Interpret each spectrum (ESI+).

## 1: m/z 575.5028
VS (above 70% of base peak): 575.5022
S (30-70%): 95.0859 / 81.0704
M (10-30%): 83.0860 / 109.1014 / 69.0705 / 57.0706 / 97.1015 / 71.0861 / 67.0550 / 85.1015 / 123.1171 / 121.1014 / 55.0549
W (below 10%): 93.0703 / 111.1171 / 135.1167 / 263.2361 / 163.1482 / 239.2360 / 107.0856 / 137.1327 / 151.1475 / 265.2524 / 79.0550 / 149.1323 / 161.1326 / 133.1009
C37H67O4+; most likely C37H68O5 as [M+H-H2O]+. No structure assigned. (p = 0.76). RT = 467 s.
Peak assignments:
575.5022 = C37H67O4+ precursor
265.2524 = C18H33O+
263.2361 = C18H31O+
239.2360 = C16H31O+
163.1482 = C12H19+
161.1326 = C12H17+
151.1475 = C11H19+
149.1323 = C11H17+
137.1327 = C10H17+
135.1167 = C10H15+
133.1009 = C10H13+
123.1171 = C9H15+
121.1014 = C9H13+
111.1171 = C8H15+
109.1014 = C8H13+
107.0856 = C8H11+
97.1015 = C7H13+
95.0859 = C7H11+
93.0703 = C7H9+
85.1015 = C6H13+
83.0860 = C6H11+
81.0704 = C6H9+
79.0550 = C6H7+
71.0861 = C5H11+
69.0705 = C5H9+
67.0550 = C5H7+
57.0706 = C4H9+
55.0549 = C4H7+

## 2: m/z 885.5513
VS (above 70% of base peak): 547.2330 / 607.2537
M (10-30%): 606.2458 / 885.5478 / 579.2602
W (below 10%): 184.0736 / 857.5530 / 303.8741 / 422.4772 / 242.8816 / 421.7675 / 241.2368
[M+H]+ of C55H72N4O6; a weak lead is Pheophytin-b, C=Cc1c(C)c2cc3nc(c4c5[nH]c(cc6nc(cc1[nH]2)C(C=O)=C6CC)c(C)c5C(=O)C4C(=O)OC)C(CCC(=O)OCC=C(C)CCCC(C)CCCC(C)CCCC(C)C)C3C or something close to it. Class: Tetrapyrroles and derivatives. (p = 0.66). RT = 460 s.
Peak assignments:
885.5478 = C55H73N4O6+ precursor
607.2537 = C35H35N4O6+
606.2458 = C35H34N4O6+•
579.2602 = C34H35N4O5+
547.2330 = C33H31N4O4+
Chance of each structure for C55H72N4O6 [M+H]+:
Pheophytin-b, C=Cc1c(C)c2cc3nc(c4c5[nH]c(cc6nc(cc1[nH]2)C(C=O)=C6CC)c(C)c5C(=O)C4C(=O)OC)C(CCC(=O)OCC=C(C)CCCC(C)CCCC(C)CCCC(C)C)C3C 0.66
other 0.34

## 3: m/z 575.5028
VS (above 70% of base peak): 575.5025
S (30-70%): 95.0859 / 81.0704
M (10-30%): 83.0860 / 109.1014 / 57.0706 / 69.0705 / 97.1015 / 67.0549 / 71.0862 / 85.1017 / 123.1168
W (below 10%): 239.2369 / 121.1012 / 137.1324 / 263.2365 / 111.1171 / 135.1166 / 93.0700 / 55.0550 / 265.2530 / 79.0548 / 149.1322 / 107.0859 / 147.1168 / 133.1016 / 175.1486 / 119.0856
C37H67O4+; most likely C37H68O5 as [M+H-H2O]+. No structure assigned. (p = 0.75). RT = 462 s.
Peak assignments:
575.5025 = C37H67O4+ precursor
265.2530 = C18H33O+
263.2365 = C18H31O+
239.2369 = C16H31O+
175.1486 = C13H19+
149.1322 = C11H17+
147.1168 = C11H15+
137.1324 = C10H17+
135.1166 = C10H15+
133.1016 = C10H13+
123.1168 = C9H15+
121.1012 = C9H13+
119.0856 = C9H11+
111.1171 = C8H15+
109.1014 = C8H13+
107.0859 = C8H11+
97.1015 = C7H13+
95.0859 = C7H11+
93.0700 = C7H9+
85.1017 = C6H13+
83.0860 = C6H11+
81.0704 = C6H9+
79.0548 = C6H7+
71.0862 = C5H11+
69.0705 = C5H9+
67.0549 = C5H7+
57.0706 = C4H9+
55.0550 = C4H7+

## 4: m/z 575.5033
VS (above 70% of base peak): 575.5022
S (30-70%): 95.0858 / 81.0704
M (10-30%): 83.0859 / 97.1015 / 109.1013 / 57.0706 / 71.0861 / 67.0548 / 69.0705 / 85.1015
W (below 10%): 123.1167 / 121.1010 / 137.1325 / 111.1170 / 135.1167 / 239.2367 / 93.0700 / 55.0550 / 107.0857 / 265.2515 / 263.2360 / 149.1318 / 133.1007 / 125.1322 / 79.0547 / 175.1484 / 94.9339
C37H67O4+; most likely C37H68O5 as [M+H-H2O]+. No structure assigned. (p = 0.76). RT = 449 s.
Peak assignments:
575.5022 = C37H67O4+ precursor
263.2360 = C18H31O+
239.2367 = C16H31O+
175.1484 = C13H19+
149.1318 = C11H17+
137.1325 = C10H17+
135.1167 = C10H15+
133.1007 = C10H13+
125.1322 = C9H17+
123.1167 = C9H15+
121.1010 = C9H13+
111.1170 = C8H15+
109.1013 = C8H13+
107.0857 = C8H11+
97.1015 = C7H13+
95.0858 = C7H11+
93.0700 = C7H9+
85.1015 = C6H13+
83.0859 = C6H11+
81.0704 = C6H9+
79.0547 = C6H7+
71.0861 = C5H11+
69.0705 = C5H9+
67.0548 = C5H7+
57.0706 = C4H9+
55.0550 = C4H7+

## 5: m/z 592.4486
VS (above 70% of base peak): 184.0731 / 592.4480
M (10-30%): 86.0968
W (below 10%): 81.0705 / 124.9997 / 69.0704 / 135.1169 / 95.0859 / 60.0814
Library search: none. Formula candidates: C35H63NO4P+ (88% of fragment height). Low-mass fragments fit 86.0968 C5H12N+. RT = 461 s

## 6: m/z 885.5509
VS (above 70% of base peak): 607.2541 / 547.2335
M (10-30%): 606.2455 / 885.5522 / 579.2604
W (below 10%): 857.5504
[M+H]+ of C55H72N4O6; a weak lead is Pheophytin-b, C=Cc1c(C)c2cc3nc(c4c5[nH]c(cc6nc(cc1[nH]2)C(C=O)=C6CC)c(C)c5C(=O)C4C(=O)OC)C(CCC(=O)OCC=C(C)CCCC(C)CCCC(C)CCCC(C)C)C3C or something close to it. Class: Tetrapyrroles and derivatives. (p = 0.67). RT = 464 s.
Peak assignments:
885.5522 = C55H73N4O6+ precursor
607.2541 = C35H35N4O6+
606.2455 = C35H34N4O6+•
579.2604 = C34H35N4O5+
547.2335 = C33H31N4O4+
Chance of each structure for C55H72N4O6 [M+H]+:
Pheophytin-b, C=Cc1c(C)c2cc3nc(c4c5[nH]c(cc6nc(cc1[nH]2)C(C=O)=C6CC)c(C)c5C(=O)C4C(=O)OC)C(CCC(=O)OCC=C(C)CCCC(C)CCCC(C)CCCC(C)C)C3C 0.67
other 0.33

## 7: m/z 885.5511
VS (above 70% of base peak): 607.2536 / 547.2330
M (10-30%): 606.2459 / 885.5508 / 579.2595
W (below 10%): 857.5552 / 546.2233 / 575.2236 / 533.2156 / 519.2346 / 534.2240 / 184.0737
[M+H]+ of C55H72N4O6; a weak lead is Pheophytin-b, C=Cc1c(C)c2cc3nc(c4c5[nH]c(cc6nc(cc1[nH]2)C(C=O)=C6CC)c(C)c5C(=O)C4C(=O)OC)C(CCC(=O)OCC=C(C)CCCC(C)CCCC(C)CCCC(C)C)C3C or something close to it. Class: Tetrapyrroles and derivatives. (p = 0.67). RT = 467 s.
Peak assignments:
885.5508 = C55H73N4O6+ precursor
857.5552 = C54H73N4O5+ (loss of CO)
607.2536 = C35H35N4O6+
606.2459 = C35H34N4O6+•
579.2595 = C34H35N4O5+
547.2330 = C33H31N4O4+
Chance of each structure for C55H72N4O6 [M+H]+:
Pheophytin-b, C=Cc1c(C)c2cc3nc(c4c5[nH]c(cc6nc(cc1[nH]2)C(C=O)=C6CC)c(C)c5C(=O)C4C(=O)OC)C(CCC(=O)OCC=C(C)CCCC(C)CCCC(C)CCCC(C)C)C3C 0.67
other 0.33

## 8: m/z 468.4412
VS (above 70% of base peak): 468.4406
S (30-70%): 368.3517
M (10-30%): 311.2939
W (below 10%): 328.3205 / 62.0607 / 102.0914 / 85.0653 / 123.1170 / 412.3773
Likely CCCCCCCCCCCCCCCCCC(=O)OCCN1C(C)(C)CC(O)CC1(C)C or a close isomer (C29H57NO3, [M+H]+). Class: Fatty Acyls. (p = 0.71). RT = 458 s.
Peak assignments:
468.4406 = C29H58NO3+ precursor
368.3517 = C23H46NO2+
328.3205 = C20H42NO2+
311.2939 = C20H39O2+
102.0914 = C5H12NO+
85.0653 = C5H9O+
62.0607 = C2H8NO+
Chance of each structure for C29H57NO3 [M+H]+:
CCCCCCCCCCCCCCCCCC(=O)OCCN1C(C)(C)CC(O)CC1(C)C 0.71
other 0.29

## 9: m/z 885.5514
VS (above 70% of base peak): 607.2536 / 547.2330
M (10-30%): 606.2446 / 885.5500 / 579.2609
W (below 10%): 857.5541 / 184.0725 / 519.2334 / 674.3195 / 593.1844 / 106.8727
[M+H]+ of C55H72N4O6; a weak lead is Pheophytin-b, C=Cc1c(C)c2cc3nc(c4c5[nH]c(cc6nc(cc1[nH]2)C(C=O)=C6CC)c(C)c5C(=O)C4C(=O)OC)C(CCC(=O)OCC=C(C)CCCC(C)CCCC(C)CCCC(C)C)C3C or something close to it. Class: Tetrapyrroles and derivatives. (p = 0.67). RT = 459 s.
Peak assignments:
885.5500 = C55H73N4O6+ precursor
607.2536 = C35H35N4O6+
579.2609 = C34H35N4O5+
547.2330 = C33H31N4O4+
Chance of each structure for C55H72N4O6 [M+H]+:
Pheophytin-b, C=Cc1c(C)c2cc3nc(c4c5[nH]c(cc6nc(cc1[nH]2)C(C=O)=C6CC)c(C)c5C(=O)C4C(=O)OC)C(CCC(=O)OCC=C(C)CCCC(C)CCCC(C)CCCC(C)C)C3C 0.67
other 0.33

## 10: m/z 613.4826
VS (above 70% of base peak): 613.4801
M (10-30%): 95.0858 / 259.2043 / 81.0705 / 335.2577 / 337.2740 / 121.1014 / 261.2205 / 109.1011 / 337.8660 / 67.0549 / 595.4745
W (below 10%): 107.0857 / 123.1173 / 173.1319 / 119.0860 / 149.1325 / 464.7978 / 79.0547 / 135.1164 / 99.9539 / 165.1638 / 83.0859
C39H65O5+; most likely C39H64O5 as [M+H]+. No structure assigned. Class: Glycerolipids. (p = 0.86). RT = 449 s.
Peak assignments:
613.4801 = C39H65O5+ precursor
337.2740 = C21H37O3+
335.2577 = C21H35O3+
261.2205 = C18H29O+
173.1319 = C13H17+
165.1638 = C12H21+
149.1325 = C11H17+
135.1164 = C10H15+
123.1173 = C9H15+
121.1014 = C9H13+
119.0860 = C9H11+
109.1011 = C8H13+
107.0857 = C8H11+
95.0858 = C7H11+
83.0859 = C6H11+
81.0705 = C6H9+
79.0547 = C6H7+
67.0549 = C5H7+

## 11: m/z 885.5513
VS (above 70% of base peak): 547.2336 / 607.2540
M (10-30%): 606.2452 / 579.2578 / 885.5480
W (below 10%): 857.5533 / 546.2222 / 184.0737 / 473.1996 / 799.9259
[M+H]+ of C55H72N4O6; a weak lead is Pheophytin-b, C=Cc1c(C)c2cc3nc(c4c5[nH]c(cc6nc(cc1[nH]2)C(C=O)=C6CC)c(C)c5C(=O)C4C(=O)OC)C(CCC(=O)OCC=C(C)CCCC(C)CCCC(C)CCCC(C)C)C3C or something close to it. Class: Tetrapyrroles and derivatives. (p = 0.67). RT = 462 s.
Peak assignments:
885.5480 = C55H73N4O6+ precursor
607.2540 = C35H35N4O6+
547.2336 = C33H31N4O4+
Chance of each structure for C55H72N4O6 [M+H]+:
Pheophytin-b, C=Cc1c(C)c2cc3nc(c4c5[nH]c(cc6nc(cc1[nH]2)C(C=O)=C6CC)c(C)c5C(=O)C4C(=O)OC)C(CCC(=O)OCC=C(C)CCCC(C)CCCC(C)CCCC(C)C)C3C 0.67
other 0.33

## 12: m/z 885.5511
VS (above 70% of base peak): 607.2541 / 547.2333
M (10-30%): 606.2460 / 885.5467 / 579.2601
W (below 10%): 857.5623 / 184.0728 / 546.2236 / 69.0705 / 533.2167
[M+H]+ of C55H72N4O6; a weak lead is Pheophytin-b, C=Cc1c(C)c2cc3nc(c4c5[nH]c(cc6nc(cc1[nH]2)C(C=O)=C6CC)c(C)c5C(=O)C4C(=O)OC)C(CCC(=O)OCC=C(C)CCCC(C)CCCC(C)CCCC(C)C)C3C or something close to it. Class: Tetrapyrroles and derivatives. (p = 0.67). RT = 465 s.
Peak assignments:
885.5467 = C55H73N4O6+ precursor
607.2541 = C35H35N4O6+
606.2460 = C35H34N4O6+•
579.2601 = C34H35N4O5+
547.2333 = C33H31N4O4+
Chance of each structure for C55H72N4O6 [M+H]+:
Pheophytin-b, C=Cc1c(C)c2cc3nc(c4c5[nH]c(cc6nc(cc1[nH]2)C(C=O)=C6CC)c(C)c5C(=O)C4C(=O)OC)C(CCC(=O)OCC=C(C)CCCC(C)CCCC(C)CCCC(C)C)C3C 0.67
other 0.33

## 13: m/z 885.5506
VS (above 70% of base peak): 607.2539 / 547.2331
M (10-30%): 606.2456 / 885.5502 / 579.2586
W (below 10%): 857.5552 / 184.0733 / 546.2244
[M+H]+ of C55H72N4O6; a weak lead is Pheophytin-b, C=Cc1c(C)c2cc3nc(c4c5[nH]c(cc6nc(cc1[nH]2)C(C=O)=C6CC)c(C)c5C(=O)C4C(=O)OC)C(CCC(=O)OCC=C(C)CCCC(C)CCCC(C)CCCC(C)C)C3C or something close to it. Class: Tetrapyrroles and derivatives. (p = 0.66). RT = 463 s.
Peak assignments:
885.5502 = C55H73N4O6+ precursor
857.5552 = C54H73N4O5+ (loss of CO)
607.2539 = C35H35N4O6+
606.2456 = C35H34N4O6+•
579.2586 = C34H35N4O5+
547.2331 = C33H31N4O4+
Chance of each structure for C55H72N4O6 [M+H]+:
Pheophytin-b, C=Cc1c(C)c2cc3nc(c4c5[nH]c(cc6nc(cc1[nH]2)C(C=O)=C6CC)c(C)c5C(=O)C4C(=O)OC)C(CCC(=O)OCC=C(C)CCCC(C)CCCC(C)CCCC(C)C)C3C 0.66
other 0.34

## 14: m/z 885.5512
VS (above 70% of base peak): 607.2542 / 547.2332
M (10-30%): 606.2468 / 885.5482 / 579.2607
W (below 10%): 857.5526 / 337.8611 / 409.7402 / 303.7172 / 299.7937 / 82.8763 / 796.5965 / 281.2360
[M+H]+ of C55H72N4O6; a weak lead is Pheophytin-b, C=Cc1c(C)c2cc3nc(c4c5[nH]c(cc6nc(cc1[nH]2)C(C=O)=C6CC)c(C)c5C(=O)C4C(=O)OC)C(CCC(=O)OCC=C(C)CCCC(C)CCCC(C)CCCC(C)C)C3C or something close to it. Class: Tetrapyrroles and derivatives. (p = 0.66). RT = 457 s.
Peak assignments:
885.5482 = C55H73N4O6+ precursor
607.2542 = C35H35N4O6+
606.2468 = C35H34N4O6+•
579.2607 = C34H35N4O5+
547.2332 = C33H31N4O4+
Chance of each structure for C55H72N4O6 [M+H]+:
Pheophytin-b, C=Cc1c(C)c2cc3nc(c4c5[nH]c(cc6nc(cc1[nH]2)C(C=O)=C6CC)c(C)c5C(=O)C4C(=O)OC)C(CCC(=O)OCC=C(C)CCCC(C)CCCC(C)CCCC(C)C)C3C 0.66
other 0.34

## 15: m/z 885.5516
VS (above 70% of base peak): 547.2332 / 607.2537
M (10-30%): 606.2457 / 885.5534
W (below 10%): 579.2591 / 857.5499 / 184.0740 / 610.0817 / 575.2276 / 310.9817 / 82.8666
[M+H]+ of C55H72N4O6; a weak lead is Pheophytin-b, C=Cc1c(C)c2cc3nc(c4c5[nH]c(cc6nc(cc1[nH]2)C(C=O)=C6CC)c(C)c5C(=O)C4C(=O)OC)C(CCC(=O)OCC=C(C)CCCC(C)CCCC(C)CCCC(C)C)C3C or something close to it. Class: Tetrapyrroles and derivatives. (p = 0.67). RT = 458 s.
Peak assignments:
885.5534 = C55H73N4O6+ precursor
607.2537 = C35H35N4O6+
606.2457 = C35H34N4O6+•
579.2591 = C34H35N4O5+
547.2332 = C33H31N4O4+
Chance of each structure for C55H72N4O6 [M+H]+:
Pheophytin-b, C=Cc1c(C)c2cc3nc(c4c5[nH]c(cc6nc(cc1[nH]2)C(C=O)=C6CC)c(C)c5C(=O)C4C(=O)OC)C(CCC(=O)OCC=C(C)CCCC(C)CCCC(C)CCCC(C)C)C3C 0.67
other 0.33

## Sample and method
Organism or sample type: Gardenia jasminoides
MS platform: Orbitrap Fusion
Sample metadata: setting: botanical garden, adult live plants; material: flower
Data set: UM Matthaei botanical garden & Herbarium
Keywords: Plant peptides
Accession: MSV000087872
